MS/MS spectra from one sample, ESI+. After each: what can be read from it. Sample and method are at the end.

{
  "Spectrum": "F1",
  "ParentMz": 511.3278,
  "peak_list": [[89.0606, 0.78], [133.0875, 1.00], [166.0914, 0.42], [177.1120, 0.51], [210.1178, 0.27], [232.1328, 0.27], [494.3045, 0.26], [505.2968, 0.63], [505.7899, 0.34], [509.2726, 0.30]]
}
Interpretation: Tentative composition C28H47O8+. A better scan would help confirm this. Some main peaks are unassigned, so the spectrum may be mixed. Retention time: 3.4 min.

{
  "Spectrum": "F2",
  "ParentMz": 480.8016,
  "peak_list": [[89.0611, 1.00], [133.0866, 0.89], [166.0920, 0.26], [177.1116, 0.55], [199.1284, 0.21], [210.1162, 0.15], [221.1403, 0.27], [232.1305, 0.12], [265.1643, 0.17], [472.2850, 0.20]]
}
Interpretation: No confident formula. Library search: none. Retention time: 3.4 min.

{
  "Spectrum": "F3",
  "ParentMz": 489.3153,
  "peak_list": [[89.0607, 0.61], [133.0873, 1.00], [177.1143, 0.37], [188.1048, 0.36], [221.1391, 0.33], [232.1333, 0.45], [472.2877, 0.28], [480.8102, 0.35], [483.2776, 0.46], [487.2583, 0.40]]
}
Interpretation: Neutral losses: NH3 to 472.2877. No confident formula. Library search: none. Retention time: 3.4 min.

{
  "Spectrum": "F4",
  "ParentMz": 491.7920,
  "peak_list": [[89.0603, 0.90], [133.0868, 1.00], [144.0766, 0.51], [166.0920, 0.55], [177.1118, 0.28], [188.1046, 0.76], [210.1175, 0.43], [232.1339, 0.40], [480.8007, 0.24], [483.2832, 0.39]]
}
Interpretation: Low-mass fragments fit 89.0603 C4H9O2+. No confident formula. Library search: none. Retention time: 3.4 min.

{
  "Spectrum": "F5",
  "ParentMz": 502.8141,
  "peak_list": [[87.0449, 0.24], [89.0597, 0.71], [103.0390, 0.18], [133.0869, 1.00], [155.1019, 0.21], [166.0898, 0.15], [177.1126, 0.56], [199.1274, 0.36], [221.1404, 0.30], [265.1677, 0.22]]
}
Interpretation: Low-mass fragments fit 103.0390 C4H7O3+, 89.0597 C4H9O2+, 87.0449 C4H7O2+. No confident formula. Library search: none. Retention time: 3.5 min.

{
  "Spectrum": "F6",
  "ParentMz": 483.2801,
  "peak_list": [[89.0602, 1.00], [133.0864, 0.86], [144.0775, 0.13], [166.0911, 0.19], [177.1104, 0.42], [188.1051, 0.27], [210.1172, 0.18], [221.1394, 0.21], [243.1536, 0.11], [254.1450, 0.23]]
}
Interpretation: Low-mass fragments fit 89.0602 C4H9O2+. No confident formula. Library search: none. Retention time: 3.4 min.

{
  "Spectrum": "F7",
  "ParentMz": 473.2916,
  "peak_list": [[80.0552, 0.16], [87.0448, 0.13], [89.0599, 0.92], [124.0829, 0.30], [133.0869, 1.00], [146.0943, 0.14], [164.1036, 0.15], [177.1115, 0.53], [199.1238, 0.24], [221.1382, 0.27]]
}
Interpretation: Low-mass fragments fit 89.0599 C4H9O2+, 87.0448 C4H7O2+. No confident formula. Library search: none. Retention time: 3.4 min.

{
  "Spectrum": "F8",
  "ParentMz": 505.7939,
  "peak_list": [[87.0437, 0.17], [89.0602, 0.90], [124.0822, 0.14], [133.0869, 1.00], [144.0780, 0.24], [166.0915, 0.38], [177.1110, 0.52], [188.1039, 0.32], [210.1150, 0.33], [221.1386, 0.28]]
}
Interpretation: Low-mass fragments fit 89.0602 C4H9O2+, 87.0437 C4H7O2+. No confident formula. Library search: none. Retention time: 3.4 min.

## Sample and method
Sample origin: Homo sapiens
Acquired on: maXis
Study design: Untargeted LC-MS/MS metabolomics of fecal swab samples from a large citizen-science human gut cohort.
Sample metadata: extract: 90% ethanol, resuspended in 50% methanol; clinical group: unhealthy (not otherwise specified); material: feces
Study: AmericanGut3K dataset
MassIVE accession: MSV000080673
